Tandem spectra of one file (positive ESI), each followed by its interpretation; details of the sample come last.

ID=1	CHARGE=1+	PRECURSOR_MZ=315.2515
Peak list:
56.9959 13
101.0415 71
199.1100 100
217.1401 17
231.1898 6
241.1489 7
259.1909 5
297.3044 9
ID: Ion formula C18H35O4+; adduct and structure open. This scan alone may not settle the call. Much of the strong signal is not assigned to this ion. RT = 23.2 min

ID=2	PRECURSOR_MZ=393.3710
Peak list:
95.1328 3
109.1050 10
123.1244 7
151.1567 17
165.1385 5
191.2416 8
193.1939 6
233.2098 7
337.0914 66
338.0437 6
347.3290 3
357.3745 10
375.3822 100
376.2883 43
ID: Ion formula probably C26H49O2+. This scan alone may not settle the call. Much of the strong signal is not assigned to this ion. RT = 23.3 min

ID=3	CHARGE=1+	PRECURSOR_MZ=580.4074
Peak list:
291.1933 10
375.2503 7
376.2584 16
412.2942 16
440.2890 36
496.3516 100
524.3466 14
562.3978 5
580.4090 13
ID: Ion formula probably C35H54N3O4+. Confidence 0.61. RT = 26.1 min.
Peak formulas, by exact mass: m/z 376.2584 C21H34N3O3+ | m/z 412.2942 C25H38N3O2+ | m/z 440.2890 C26H38N3O3+ | m/z 496.3516 C30H46N3O3+ | m/z 524.3466 C31H46N3O4+ | m/z 562.3978 C35H52N3O3+ | m/z 580.4090 precursor

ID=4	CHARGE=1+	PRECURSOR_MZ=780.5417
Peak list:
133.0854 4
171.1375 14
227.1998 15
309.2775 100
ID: Likely formula C40H74O13 ([M+NH4]+, ion C40H78NO13+). Confidence 0.83. RT = 24.4 min.
Peak formulas, by exact mass: m/z 133.0854 C6H13O3+ | m/z 171.1375 C10H19O2+ | m/z 227.1998 C14H27O2+ | m/z 309.2775 C20H37O2+
Chance of each structure for C40H74O13 [M+NH4]+: 0.19 CCCCCCCCC=CCCCCCCCC(=O)OCCOCCOCCOCCOCCOCCOCCOCCOC(=O)CCCCC(=O)O (in silico) | 0.81 none of these

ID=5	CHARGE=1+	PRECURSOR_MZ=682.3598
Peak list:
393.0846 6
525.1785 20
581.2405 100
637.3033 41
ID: Losses from the precursor: C2H7N to 637.3033. Formula candidates: C31H56NO15+ 0.76. Assuming C31H56NO15+: assigned ions: 637.3033 C29H49O15+, 581.2405 C25H41O15+, 525.1785 C21H33O15+, 393.0846 C11H21O15+. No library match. RT = 22.8 min

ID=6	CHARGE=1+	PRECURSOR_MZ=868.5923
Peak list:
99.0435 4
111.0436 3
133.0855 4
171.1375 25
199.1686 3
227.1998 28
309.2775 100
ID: Likely formula C44H82O15 ([M+NH4]+, ion C44H86NO15+). Confidence 0.74. RT = 23.6 min.
Peak formulas, by exact mass: m/z 99.0435 C5H7O2+ | m/z 171.1375 C10H19O2+ | m/z 227.1998 C14H27O2+ | m/z 309.2775 C20H37O2+
Chance of each structure for C44H82O15 [M+NH4]+: 0.17 CCCCCCCCC=CCCCCCCCC(=O)OCCOCCOCCOCCOCCOCCOCCOCCOCCOCCOC(=O)CCCCC(=O)O (in silico) | 0.83 none of these

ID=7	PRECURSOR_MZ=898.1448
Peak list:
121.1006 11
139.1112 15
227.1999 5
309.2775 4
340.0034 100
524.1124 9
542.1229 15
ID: By mass alone: 139.1112 C9H15O+, 121.1006 C9H13+. No formula scored well. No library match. RT = 23.8 min

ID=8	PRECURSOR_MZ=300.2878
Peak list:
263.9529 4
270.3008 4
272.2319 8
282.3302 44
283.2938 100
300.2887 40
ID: Ion formula probably C18H38NO2+. Much of the strong signal is not assigned to this ion. RT = 23.3 min

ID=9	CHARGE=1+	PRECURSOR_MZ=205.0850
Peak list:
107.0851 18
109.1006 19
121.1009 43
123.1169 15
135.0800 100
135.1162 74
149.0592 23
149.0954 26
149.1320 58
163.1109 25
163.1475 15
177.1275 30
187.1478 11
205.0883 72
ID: Ion formula probably C12H13O3+. RT = 24.5 min

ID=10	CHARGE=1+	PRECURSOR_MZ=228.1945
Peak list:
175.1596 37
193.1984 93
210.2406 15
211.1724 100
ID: Ion formula C13H26NO2+; adduct and structure open. This scan alone may not settle the call. Much of the strong signal is not assigned to this ion. RT = 25.5 min

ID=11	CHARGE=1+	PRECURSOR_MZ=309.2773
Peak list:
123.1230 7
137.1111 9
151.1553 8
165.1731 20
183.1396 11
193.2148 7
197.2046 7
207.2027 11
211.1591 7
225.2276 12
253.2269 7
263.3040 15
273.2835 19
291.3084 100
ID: Ion formula probably C20H37O2+. Much of the strong signal is not assigned to this ion. RT = 24.8 min

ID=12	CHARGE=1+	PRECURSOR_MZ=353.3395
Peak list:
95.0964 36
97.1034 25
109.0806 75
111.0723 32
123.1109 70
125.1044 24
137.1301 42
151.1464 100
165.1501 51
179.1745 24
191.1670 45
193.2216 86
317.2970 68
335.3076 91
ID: Ion formula C23H45O2+; adduct and structure open. This scan alone may not settle the call. Much of the strong signal is not assigned to this ion. RT = 23.3 min

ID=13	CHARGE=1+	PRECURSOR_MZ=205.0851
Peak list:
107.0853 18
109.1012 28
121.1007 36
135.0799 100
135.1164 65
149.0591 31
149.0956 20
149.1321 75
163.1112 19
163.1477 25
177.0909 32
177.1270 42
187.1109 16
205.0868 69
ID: Ion formula C12H13O3+; adduct and structure open. RT = 23.5 min

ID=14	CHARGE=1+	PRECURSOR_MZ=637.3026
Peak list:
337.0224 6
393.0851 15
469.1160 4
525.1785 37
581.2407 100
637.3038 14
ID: Losses from the precursor: C4H8 to 581.2407. Formula candidates: C29H49O15+ 0.84. Top candidate: [M+H]+ of C29H48O15. Assuming C29H49O15+: fragment formulas: 581.2407 C25H41O15+, 525.1785 C21H33O15+, 469.1160 C17H25O15+, 393.0851 C11H21O15+, 337.0224 C7H13O15+. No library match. RT = 22.4 min

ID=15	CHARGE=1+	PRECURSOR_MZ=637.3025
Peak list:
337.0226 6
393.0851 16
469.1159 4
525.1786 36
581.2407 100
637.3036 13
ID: Losses from the precursor: C4H8 to 581.2407. Formula candidates: C29H49O15+ 0.83. Top candidate: [M+H]+ of C29H48O15. Assuming C29H49O15+: assigned ions: 581.2407 C25H41O15+, 525.1786 C21H33O15+, 469.1159 C17H25O15+, 393.0851 C11H21O15+, 337.0226 C7H13O15+. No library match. RT = 23.4 min

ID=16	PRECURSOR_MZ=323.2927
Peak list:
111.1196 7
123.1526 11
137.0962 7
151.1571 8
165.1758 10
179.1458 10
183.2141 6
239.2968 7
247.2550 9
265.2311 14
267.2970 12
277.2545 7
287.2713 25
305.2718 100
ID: Ion formula probably C21H39O2+. Much of the strong signal is not assigned to this ion. RT = 24.9 min

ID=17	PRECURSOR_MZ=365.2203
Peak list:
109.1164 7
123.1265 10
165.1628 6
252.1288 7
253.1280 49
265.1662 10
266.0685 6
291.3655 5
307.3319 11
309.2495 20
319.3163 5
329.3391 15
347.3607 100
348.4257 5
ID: Ion formula C23H29N2O2+; adduct and structure open. This scan alone may not settle the call. RT = 24.3 min

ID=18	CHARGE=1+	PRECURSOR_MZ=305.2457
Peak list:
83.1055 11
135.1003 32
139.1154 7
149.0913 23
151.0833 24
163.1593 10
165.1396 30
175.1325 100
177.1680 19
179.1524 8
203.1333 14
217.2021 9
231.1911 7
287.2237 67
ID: Ion formula C20H33O2+; adduct and structure open. This scan alone may not settle the call. Much of the strong signal is not assigned to this ion. RT = 25.1 min

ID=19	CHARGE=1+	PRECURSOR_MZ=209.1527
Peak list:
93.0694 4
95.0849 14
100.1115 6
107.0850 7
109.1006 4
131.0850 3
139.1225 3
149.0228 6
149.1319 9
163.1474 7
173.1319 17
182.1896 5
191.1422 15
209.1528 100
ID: Likely formula C13H20O2 ([M+H]+, ion C13H21O2+). Confidence 0.75. RT = 26.0 min.
Peak formulas, by exact mass: m/z 93.0694 C7H9+ | m/z 95.0849 C7H11+ | m/z 107.0850 C8H11+ | m/z 109.1006 C8H13+ | m/z 131.0850 C10H11+ | m/z 149.1319 C11H17+ | m/z 163.1474 C12H19+ | m/z 173.1319 C13H17+ | m/z 191.1422 C13H19O+ | m/z 209.1528 precursor

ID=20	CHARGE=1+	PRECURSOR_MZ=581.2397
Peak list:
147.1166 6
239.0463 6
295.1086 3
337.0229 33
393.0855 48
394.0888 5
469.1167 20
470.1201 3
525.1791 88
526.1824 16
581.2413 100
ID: Losses from the precursor: C4H8 to 525.1791. By mass alone: 147.1166 C11H15+. No formula scored well. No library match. RT = 23.8 min

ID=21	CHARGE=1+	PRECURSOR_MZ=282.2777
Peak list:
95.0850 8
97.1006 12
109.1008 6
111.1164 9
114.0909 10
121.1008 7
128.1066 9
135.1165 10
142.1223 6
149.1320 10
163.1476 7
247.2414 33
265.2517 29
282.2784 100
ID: A weak lead: FA 18:1 amide, C18H35NO, [M+H]+. Confidence 0.61. RT = 25.2 min.
Peak formulas, by exact mass: m/z 95.0850 C7H11+ | m/z 97.1006 C7H13+ | m/z 109.1008 C8H13+ | m/z 111.1164 C8H15+ | m/z 114.0909 C6H12NO+ | m/z 121.1008 C9H13+ | m/z 128.1066 C7H14NO+ | m/z 135.1165 C10H15+ | m/z 142.1223 C8H16NO+ | m/z 149.1320 C11H17+ | m/z 247.2414 C18H31+ | m/z 265.2517 C18H33O+ | m/z 282.2784 precursor

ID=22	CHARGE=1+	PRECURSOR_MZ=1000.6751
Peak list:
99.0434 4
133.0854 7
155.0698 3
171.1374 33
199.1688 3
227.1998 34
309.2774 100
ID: By mass alone: 171.1374 C10H19O2+, 133.0854 C6H13O3+. No formula scored well. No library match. RT = 22.3 min

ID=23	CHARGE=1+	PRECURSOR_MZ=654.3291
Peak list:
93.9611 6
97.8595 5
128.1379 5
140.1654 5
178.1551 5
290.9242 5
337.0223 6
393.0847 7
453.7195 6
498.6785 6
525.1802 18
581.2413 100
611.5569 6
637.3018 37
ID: Ion formula probably C33H54NO8P2+. Confidence 0.58. RT = 22.4 min.
Peak formulas, by exact mass: m/z 337.0223 C11H15O8P2+ | m/z 393.0847 C15H23O8P2+ | m/z 525.1802 C25H35O8P2+ | m/z 581.2413 C29H43O8P2+ | m/z 637.3018 C33H51O8P2+
Chance of each structure for C33H50O8P2 [M+NH4]+: 0.33 CC(C)(C)c1ccc(OP2(=O)OCC3(CO2)COP(=O)(Oc2ccc(C(C)(C)C)cc2C(C)(C)C)OC3)c(C(C)(C)C)c1 | 0.67 none of these

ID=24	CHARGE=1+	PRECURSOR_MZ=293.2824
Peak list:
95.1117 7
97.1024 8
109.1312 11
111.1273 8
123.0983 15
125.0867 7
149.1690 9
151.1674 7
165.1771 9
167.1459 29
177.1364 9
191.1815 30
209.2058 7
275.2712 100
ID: Likely formula C20H36O ([M+H]+, ion C20H37O+). Confidence 0.75. RT = 25.8 min.
Peak formulas, by exact mass: m/z 275.2712 C20H35+

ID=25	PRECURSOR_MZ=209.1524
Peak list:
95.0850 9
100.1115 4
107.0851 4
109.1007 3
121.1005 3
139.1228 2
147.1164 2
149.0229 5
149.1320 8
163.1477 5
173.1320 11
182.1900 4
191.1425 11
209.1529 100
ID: Likely formula C13H20O2 ([M+H]+, ion C13H21O2+). Confidence 0.75. RT = 24.5 min.
Peak formulas, by exact mass: m/z 95.0850 C7H11+ | m/z 107.0851 C8H11+ | m/z 109.1007 C8H13+ | m/z 121.1005 C9H13+ | m/z 147.1164 C11H15+ | m/z 149.1320 C11H17+ | m/z 163.1477 C12H19+ | m/z 173.1320 C13H17+ | m/z 191.1425 C13H19O+ | m/z 209.1529 precursor

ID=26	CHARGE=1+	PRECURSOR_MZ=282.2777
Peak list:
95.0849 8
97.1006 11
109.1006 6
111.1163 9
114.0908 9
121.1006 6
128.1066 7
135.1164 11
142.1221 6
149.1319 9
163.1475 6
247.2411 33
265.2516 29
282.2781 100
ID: A weak lead: FA 18:1 amide, C18H35NO, [M+H]+. Confidence 0.53. RT = 24.2 min.
Peak formulas, by exact mass: m/z 95.0849 C7H11+ | m/z 97.1006 C7H13+ | m/z 109.1006 C8H13+ | m/z 111.1163 C8H15+ | m/z 114.0908 C6H12NO+ | m/z 121.1006 C9H13+ | m/z 128.1066 C7H14NO+ | m/z 135.1164 C10H15+ | m/z 142.1221 C8H16NO+ | m/z 149.1319 C11H17+ | m/z 247.2411 C18H31+ | m/z 265.2516 C18H33O+ | m/z 282.2781 precursor

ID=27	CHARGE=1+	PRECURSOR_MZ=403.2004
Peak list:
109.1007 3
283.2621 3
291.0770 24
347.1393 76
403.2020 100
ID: Ion formula probably C23H32O4P+. Confidence 0.67. RT = 24.7 min.
Peak formulas, by exact mass: m/z 291.0770 C15H16O4P+ | m/z 347.1393 C19H24O4P+ | m/z 403.2020 precursor
Chance of each structure for C23H31O4P [M+H]+: 0.46 Cc1cc2c(c(C(C)(C)C)c1)OP(=O)(O)Oc1c(cc(C)cc1C(C)(C)C)C2 | 0.54 none of these

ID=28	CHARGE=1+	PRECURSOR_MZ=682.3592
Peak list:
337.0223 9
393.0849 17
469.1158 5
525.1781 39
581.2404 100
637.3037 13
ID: Losses from the precursor: C2H7N to 637.3037. Formula candidates: C29H57NNaO15+ 0.14. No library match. RT = 23.9 min

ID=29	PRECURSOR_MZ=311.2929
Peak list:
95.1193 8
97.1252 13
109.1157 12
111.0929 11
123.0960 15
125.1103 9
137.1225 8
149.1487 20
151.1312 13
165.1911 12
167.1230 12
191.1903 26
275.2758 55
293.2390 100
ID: Ion formula probably C20H39O2+. This scan alone may not settle the call. Much of the strong signal is not assigned to this ion. RT = 26.3 min

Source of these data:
Source: Homo sapiens
Mass spectrometer: LTQ Orbitrap Velos
Time: 48 h
Treatment: mock infection
Extract: MPLEx chloroform phase (lipids)
Method: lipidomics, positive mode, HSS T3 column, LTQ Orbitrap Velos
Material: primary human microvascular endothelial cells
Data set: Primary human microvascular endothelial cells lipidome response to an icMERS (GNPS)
Keywords: omics, lipidomics, MERS-CoV
